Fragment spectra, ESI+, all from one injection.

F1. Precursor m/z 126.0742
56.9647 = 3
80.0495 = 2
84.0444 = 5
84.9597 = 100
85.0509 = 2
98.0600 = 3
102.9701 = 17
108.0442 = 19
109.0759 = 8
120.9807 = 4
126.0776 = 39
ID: Ion formula C6H9N2O+; adduct and structure open. The selected precursor is its M+1 isotope peak. Collision energy 30.

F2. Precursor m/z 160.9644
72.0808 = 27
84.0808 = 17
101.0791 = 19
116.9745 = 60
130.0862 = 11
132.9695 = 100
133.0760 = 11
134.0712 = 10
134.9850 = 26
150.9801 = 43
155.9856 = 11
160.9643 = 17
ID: Reads as inorganic or metal-containing ion. (p = 0.80). Collision energy 30.

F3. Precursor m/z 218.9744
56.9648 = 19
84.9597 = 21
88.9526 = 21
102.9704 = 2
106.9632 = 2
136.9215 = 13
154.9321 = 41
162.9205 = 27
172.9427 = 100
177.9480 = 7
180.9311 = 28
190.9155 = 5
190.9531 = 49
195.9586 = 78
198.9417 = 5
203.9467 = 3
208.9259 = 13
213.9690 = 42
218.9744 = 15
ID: Reads as inorganic or metal-containing ion. (p = 0.80). Collision energy 30.

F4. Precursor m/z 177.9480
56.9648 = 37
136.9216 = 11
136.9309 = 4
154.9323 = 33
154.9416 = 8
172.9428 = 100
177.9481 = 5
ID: Reads as inorganic or metal-containing ion. (p = 0.80). Collision energy 30.

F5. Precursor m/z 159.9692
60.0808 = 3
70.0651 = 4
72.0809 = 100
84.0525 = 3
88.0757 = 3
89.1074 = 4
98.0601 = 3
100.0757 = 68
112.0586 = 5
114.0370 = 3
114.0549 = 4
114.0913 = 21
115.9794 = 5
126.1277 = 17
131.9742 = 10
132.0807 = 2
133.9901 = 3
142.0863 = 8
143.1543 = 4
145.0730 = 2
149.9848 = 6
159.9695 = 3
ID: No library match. No confident formula. Neutral losses: CO to 131.9742. Collision energy 30.

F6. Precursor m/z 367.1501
160.0757 = 8 [C10H10NO+]
162.0549 = 5 [C9H8NO2+]
174.0913 = 29 [C11H12NO+]
186.0913 = 29 [C12H12NO+]
188.1069 = 12 [C12H14NO+]
198.0912 = 11 [C13H12NO+]
214.0860 = 6 [C13H12NO2+]
216.1018 = 23 [C13H14NO2+]
226.8407 = 4
226.8440 = 8
226.8564 = 10
227.0942 = 13 [C14H13NO2+•]
233.1281 = 7 [C13H17N2O2+]
245.1043 = 4 [C14H15NO3+•]
290.1021 = 4 [C15H16NO5+ (C2H7NO2 lost)]
302.1024 = 5 [C16H16NO5+ (CH7NO2 lost)]
320.1129 = 32 [C16H18NO6+ (CH5NO lost)]
322.3111 = 6
338.1232 = 28 [C16H20NO7+ (CH3N lost)]
349.1399 = 5 [C17H21N2O6+ (H2O lost)]
350.1235 = 21 [C17H20NO7+ (NH3 lost)]
367.1497 = 100 [C17H23N2O7+ precursor]
ID: Ion formula probably C17H23N2O7+. (p = 0.51). Collision energy 30.

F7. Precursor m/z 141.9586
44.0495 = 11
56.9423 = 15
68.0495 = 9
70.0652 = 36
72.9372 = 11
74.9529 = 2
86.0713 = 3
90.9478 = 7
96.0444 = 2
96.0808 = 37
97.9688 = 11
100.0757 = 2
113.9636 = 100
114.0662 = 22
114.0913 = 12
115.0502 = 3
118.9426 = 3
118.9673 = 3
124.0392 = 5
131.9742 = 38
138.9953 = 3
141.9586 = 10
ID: Reads as inorganic or metal-containing ion. (p = 0.80). Collision energy 30.

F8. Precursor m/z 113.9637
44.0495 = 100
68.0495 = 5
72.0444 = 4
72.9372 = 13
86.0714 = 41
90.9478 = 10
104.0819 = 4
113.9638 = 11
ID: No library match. No confident formula. Collision energy 30.
